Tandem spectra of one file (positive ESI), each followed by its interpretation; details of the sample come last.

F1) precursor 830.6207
71.0861 (4), 74.0971 (3), 89.0602 (25, C4H9O2+), 133.0861 (12, C6H13O3+), 217.9922 (11), 303.3272 (3), 311.2945 (100, C20H39O2+)
-> Likely CCCCCCCCCCCCCCCCCC(=O)OCCOCCOCCOCCOCCOCCOCCOCCOCCOCCOCCOCCO or a close isomer (C42H84O14, [M+NH4]+). Class: Fatty Acyls. (p = 0.71). Elutes at 5.8 min.
Chance of each structure for C42H84O14 [M+NH4]+: CCCCCCCCCCCCCCCCCC(=O)OCCOCCOCCOCCOCCOCCOCCOCCOCCOCCOCCOCCO: 0.71; none of these: 0.29

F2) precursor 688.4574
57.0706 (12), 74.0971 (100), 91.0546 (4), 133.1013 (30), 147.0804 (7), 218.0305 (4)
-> By mass alone: 147.0804 C10H11O+, 133.1013 C10H13+. No formula scored well. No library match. Elutes at 5.9 min.

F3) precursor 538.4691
57.0705 (12, C4H9+), 74.0970 (100), 100.1003 (5), 111.0250 (6), 217.2310 (39), 217.2570 (9), 303.3291 (11), 508.3807 (6)
-> Tentative composition C29H64NO7+. A better scan would help confirm this. (p = 0.79). Elutes at 5.9 min.

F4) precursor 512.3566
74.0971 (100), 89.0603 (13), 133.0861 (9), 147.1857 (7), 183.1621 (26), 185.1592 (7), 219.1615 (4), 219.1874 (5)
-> By mass alone: 133.0861 C6H13O3+, 89.0603 C4H9O2+. No formula scored well. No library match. Elutes at 5.9 min.

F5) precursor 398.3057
130.0654 (9, C9H8N+), 158.0601 (100, C10H8NO+), 159.0681 (30, C10H9NO+•), 398.3043 (14, precursor)
-> Tentative composition C26H40NO2+. (p = 0.60). Elutes at 6.0 min.
Chance of each structure for C26H39NO2 [M+H]+: CCCCCCCCCCCCCCCC(=O)OCc1ccc2cccnc2c1 (in silico): 0.05; quinolin-4-ylmethyl hexadecanoate, CCCCCCCCCCCCCCCC(=O)OCc1ccnc2ccccc12: 0.05; none of these: 0.90

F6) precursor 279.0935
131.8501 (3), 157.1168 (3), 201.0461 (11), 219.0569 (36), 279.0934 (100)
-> The ion is C18H16OP+. A better scan would help confirm this. Elutes at 6.1 min.

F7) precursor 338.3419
55.0550 (36, C4H7+), 57.0706 (87, C4H9+), 69.0705 (96, C5H9+), 71.0862 (57, C5H11+), 81.0704 (49, C6H9+), 83.0861 (100, C6H11+), 95.0860 (51, C7H11+), 97.1016 (82, C7H13+), 114.0917 (35, C6H12NO+), 338.3417 (67, precursor)
-> C22H44NO+; most likely C22H43NO as [M+H]+. No structure assigned. Class: Fatty Acyls. (p = 0.94). Elutes at 6.1 min.

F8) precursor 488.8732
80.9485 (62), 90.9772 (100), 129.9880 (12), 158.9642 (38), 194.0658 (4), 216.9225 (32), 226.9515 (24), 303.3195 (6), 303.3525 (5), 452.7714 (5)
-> Reads as inorganic or metal-containing ion. (p = 0.80). Elutes at 6.2 min.

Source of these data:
Sample origin: Bacillus subtilis
Study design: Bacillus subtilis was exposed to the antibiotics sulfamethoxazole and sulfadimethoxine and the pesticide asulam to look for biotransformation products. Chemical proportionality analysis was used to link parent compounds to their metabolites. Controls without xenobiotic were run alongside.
Treatment: untreated control
Dataset: ChemProp2-Xenobiotic Metabolism
